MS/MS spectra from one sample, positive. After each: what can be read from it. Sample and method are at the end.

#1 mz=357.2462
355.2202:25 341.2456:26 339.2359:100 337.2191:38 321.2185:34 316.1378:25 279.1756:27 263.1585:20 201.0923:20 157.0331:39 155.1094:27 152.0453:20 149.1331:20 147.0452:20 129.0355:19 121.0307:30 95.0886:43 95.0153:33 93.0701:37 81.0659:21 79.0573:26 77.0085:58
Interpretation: Losses from the precursor: H2O to 339.2359. Fragments with one fitting formula: 152.0453 C6H6N3O2+, 149.1331 C11H17+, 93.0701 C7H9+. Retention time: 234 s.

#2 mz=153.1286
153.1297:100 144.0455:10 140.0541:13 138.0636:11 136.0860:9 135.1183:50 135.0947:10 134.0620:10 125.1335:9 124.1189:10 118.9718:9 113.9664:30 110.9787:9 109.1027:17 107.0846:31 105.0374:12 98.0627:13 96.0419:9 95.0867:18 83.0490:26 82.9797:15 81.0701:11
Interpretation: Losses from the precursor: H2O to 135.1183, CO to 125.1335. Fragments with one fitting formula: 125.1335 C9H17+, 81.0701 C6H9+. Retention time: 234 s.

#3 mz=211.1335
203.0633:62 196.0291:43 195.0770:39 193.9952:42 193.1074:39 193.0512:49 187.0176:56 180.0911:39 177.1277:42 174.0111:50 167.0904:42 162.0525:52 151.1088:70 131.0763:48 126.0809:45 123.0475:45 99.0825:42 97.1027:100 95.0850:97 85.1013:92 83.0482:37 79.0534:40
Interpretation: Losses from the precursor: CH5N to 180.0911. Fragments with one fitting formula: 95.0850 C7H11+, 85.1013 C6H13+. Retention time: 234 s.

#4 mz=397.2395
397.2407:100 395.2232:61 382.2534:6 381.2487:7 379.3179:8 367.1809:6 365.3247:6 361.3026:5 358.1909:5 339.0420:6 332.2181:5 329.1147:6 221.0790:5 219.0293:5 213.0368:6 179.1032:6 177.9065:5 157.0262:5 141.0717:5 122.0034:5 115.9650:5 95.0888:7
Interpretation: Unassigned. Retention time: 235 s.

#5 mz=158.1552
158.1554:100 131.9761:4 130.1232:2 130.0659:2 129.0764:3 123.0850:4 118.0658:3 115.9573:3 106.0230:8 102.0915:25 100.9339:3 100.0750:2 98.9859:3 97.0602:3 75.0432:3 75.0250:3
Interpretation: Best ion formula, uncertain: C9H20NO+. This scan alone may not settle the call. Retention time: 238 s.

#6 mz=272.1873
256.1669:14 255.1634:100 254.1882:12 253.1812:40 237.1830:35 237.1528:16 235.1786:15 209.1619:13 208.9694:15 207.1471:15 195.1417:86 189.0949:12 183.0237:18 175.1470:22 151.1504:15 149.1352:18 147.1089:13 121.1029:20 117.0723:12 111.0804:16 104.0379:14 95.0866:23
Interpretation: Best ion formula, uncertain: C14H26NO4+. Another ion of the same compound would help confirm this. Some main peaks are unassigned, so the spectrum may be mixed. Retention time: 241 s.

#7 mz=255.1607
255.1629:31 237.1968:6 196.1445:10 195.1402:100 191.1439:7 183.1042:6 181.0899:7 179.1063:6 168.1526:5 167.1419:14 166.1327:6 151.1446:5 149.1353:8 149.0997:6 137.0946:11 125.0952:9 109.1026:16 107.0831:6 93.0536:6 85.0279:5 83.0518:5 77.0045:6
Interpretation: Best ion formula, uncertain: C14H23O4+. This scan alone may not settle the call. Some main peaks are unassigned, so the spectrum may be mixed. Retention time: 242 s.

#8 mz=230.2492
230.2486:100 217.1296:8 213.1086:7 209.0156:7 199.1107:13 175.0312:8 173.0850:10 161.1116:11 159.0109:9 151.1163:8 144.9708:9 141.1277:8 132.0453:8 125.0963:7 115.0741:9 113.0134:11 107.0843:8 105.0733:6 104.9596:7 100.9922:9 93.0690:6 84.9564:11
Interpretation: Best ion formula, uncertain: C14H32NO+. Retention time: 245 s.

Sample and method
MS platform: maXis
Run type: blank
Project: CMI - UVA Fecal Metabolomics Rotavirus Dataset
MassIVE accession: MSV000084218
